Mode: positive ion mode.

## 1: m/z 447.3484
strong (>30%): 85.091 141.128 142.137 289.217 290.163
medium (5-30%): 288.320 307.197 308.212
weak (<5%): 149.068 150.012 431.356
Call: Fragments: 289.217 C19H29O2+, 141.128 C9H17O+. Ion formula probably C28H47O4+. Confidence 0.76. RT 1695 s.
Possible structures for C28H46O4 [M+H]+ (probability): 0.04 [4-(2-methylpropyl)-2-nonanoyloxyphenyl] nonanoate, CCCCCCCCC(=O)Oc1ccc(CC(C)C)cc1OC(=O)CCCCCCCC; 0.03 (2-nonanoyloxyphenyl) 10,10-dimethylundecanoate, CCCCCCCCC(=O)Oc1ccccc1OC(=O)CCCCCCCCC(C)(C)C; 0.03 (2-nonanoyloxyphenyl) 9-ethylundecanoate, CCCCCCCCC(=O)Oc1ccccc1OC(=O)CCCCCCCC(CC)CC; 0.90 something else

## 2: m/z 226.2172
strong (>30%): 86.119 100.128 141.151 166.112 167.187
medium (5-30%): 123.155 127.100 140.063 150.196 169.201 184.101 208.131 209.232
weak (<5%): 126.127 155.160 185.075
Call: Ion formula probably C14H28NO+. This scan alone may not settle the call. RT 1724 s.

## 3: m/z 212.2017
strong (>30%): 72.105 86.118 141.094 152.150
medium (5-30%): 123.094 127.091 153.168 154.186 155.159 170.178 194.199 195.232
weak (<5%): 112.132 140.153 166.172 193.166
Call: Ion formula probably C13H26NO+. RT 1733 s.

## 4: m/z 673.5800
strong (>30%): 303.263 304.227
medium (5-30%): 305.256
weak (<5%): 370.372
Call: Ion formula probably C41H78NaO5+. Another ion of the same compound would help confirm this. RT 1702 s.

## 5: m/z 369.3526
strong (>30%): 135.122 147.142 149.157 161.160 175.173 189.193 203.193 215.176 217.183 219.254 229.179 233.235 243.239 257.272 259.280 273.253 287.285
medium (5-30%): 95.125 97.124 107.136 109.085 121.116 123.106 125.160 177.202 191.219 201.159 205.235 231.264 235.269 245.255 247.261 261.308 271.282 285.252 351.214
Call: Ion formula probably C27H45+. This scan alone may not settle the call. Some main peaks are unassigned, so the spectrum may be mixed. RT 1713 s.

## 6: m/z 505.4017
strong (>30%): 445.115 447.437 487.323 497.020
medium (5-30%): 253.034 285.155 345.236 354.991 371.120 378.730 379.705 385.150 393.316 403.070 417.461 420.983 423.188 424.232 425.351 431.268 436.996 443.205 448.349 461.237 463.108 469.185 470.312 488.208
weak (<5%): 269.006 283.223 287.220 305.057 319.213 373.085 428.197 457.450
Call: Ion formula probably C30H53N2O4+. This scan alone may not settle the call. RT 1732 s.

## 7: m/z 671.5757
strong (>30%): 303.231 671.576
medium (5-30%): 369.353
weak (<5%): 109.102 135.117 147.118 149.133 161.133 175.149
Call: Main product ions: 369.353 C27H45+, 303.231 C18H32NaO2+, 147.118 C11H15+. Tentatively the lipid CE 18:2 (C45H76O2, [M+Na]+). Confidence 0.58. RT 1706 s.

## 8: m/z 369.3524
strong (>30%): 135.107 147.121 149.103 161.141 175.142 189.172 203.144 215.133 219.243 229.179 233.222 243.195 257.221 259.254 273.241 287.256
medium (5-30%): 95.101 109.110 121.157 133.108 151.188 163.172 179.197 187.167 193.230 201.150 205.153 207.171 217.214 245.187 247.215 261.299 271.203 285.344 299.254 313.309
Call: Ion formula probably C27H45+. This scan alone may not settle the call. Some main peaks are unassigned, so the spectrum may be mixed. RT 1703 s.

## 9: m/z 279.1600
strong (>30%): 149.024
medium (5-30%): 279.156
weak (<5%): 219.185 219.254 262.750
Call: C16H23O4+; most likely C16H22O4 as [M+H]+. No structure assigned. Likely class: Benzene and substituted derivatives. Confidence 0.83. RT 1734 s.
Possible structures for C16H22O4 [M+H]+ (probability): 0.30 Dibutyl phthalate, CCCCOC(=O)c1ccccc1C(=O)OCCCC; 0.07 Octyl hydrogen phthalate, CCCCCCCCOC(=O)c1ccccc1C(=O)O; 0.07 Diisobutyl phthalate, CC(C)COC(=O)c1ccccc1C(=O)OCC(C)C; 0.56 something else

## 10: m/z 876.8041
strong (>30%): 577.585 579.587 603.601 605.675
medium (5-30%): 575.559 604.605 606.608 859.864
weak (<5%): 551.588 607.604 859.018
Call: Composition C55H106NO6+; not identified further. This scan alone may not settle the call. RT 1691 s.

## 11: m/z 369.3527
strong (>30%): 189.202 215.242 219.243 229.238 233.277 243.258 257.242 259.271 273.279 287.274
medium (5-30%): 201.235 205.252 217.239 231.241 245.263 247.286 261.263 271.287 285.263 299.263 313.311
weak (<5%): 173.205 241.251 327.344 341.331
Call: Composition C27H45+; not identified further. This scan alone may not settle the call. Some main peaks are unassigned, so the spectrum may be mixed. RT 1736 s.

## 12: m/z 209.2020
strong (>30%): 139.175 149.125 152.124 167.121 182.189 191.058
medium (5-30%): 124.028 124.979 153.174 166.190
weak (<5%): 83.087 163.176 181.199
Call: Composition C13H25N2+; not identified further. This scan alone may not settle the call. RT 1728 s.

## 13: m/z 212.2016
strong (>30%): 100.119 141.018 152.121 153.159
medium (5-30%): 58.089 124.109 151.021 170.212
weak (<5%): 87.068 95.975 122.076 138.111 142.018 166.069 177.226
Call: Ion formula probably C13H26NO+. RT 1710 s.

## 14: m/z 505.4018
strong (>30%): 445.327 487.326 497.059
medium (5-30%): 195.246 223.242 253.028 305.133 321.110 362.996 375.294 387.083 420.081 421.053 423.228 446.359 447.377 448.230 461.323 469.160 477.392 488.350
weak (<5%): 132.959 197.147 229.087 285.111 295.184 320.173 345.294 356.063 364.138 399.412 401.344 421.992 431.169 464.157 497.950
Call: Ion formula probably C30H53N2O4+. This scan alone may not settle the call. RT 1709 s.

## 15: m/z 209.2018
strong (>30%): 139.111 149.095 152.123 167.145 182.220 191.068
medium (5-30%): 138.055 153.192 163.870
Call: Composition C13H25N2+; not identified further. This scan alone may not settle the call. RT 1698 s.

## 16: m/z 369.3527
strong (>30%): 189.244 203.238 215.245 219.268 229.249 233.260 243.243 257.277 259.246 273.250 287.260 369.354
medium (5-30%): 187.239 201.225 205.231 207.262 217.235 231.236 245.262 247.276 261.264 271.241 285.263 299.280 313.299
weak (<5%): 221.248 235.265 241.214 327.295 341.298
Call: Composition C27H45+; not identified further. This scan alone may not settle the call. Some main peaks are unassigned, so the spectrum may be mixed. RT 1695 s.

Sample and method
Instrument: LTQ Velos ETD
Run type: pooled QC
Method: lipidomics LC-MS/MS positive mode
Dataset: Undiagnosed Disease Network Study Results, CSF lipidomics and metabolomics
